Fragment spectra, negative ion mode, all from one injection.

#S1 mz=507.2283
1. 100.0396   0.250 C4H6NO2-
2. 118.0455   0.250
3. 119.0369   0.250 C5H3N4-
4. 153.0965   0.250
5. 171.0404   0.500 C6H7N2O4-
6. 200.0498   0.250
7. 215.0702   0.250 C13H11O3-
8. 256.1217   0.750
9. 286.1468   1.000
10. 420.1990   0.500 C17H30N3O9- (loss of C3H5NO2)
ID: C20H35N4O11-; most likely C18H32N4O9 as [M+CH3COO]-. No structure assigned. This ion alone may not settle the call. (p = 0.84). Retention time: 5.9 min.

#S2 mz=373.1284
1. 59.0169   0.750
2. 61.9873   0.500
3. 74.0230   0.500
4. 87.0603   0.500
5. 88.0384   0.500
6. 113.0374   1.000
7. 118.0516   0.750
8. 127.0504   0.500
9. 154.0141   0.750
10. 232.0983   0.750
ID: By mass alone: 154.0141 C6H4NO4-, 74.0230 C2H4NO2-. No confident formula. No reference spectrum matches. Retention time: 5.9 min.

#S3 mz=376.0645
1. 74.0254   0.319 C2H4NO2-
2. 78.9564   0.479
3. 78.9639   0.319
4. 82.0412   0.160
5. 110.9866   0.639
6. 118.0501   0.479 C4H8NO3-
7. 133.0170   0.479
8. 150.0415   1.000
9. 263.0970   0.319
10. 333.0592   0.319 C10H14N4O7P- (loss of HNCO)
ID: C11H15N5O8P-; most likely C11H16N5O8P as [M-H]-. No structure assigned. This scan alone may not settle the call. (p = 0.85). Retention time: 5.9 min.
Chance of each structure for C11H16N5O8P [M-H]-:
0.17 COP(=O)(O)OC1C(CO)OC(n2cnc3c(=O)[nH]c(N)nc32)C1O
0.07 COP(=O)(O)OCC1OC(n2cnc3c(=O)[nH]c(N)nc32)C(O)C1O
0.76 not listed

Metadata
Sample origin: Homo sapiens
Mass spectrometer: ABI Sciex 6600 TripleTOF
Preparation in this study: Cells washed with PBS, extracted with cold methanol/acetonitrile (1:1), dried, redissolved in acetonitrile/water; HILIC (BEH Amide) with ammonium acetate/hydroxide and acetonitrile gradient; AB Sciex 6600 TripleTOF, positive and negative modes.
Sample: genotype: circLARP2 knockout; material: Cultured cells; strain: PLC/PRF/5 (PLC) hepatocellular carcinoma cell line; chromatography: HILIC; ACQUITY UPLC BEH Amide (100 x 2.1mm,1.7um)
Dataset: A Mammalian Conserved Circular RNA CircLARP2 Regulates Hepatocellular Carcinoma Metastasis and Lipid Metabolism (Part 1)
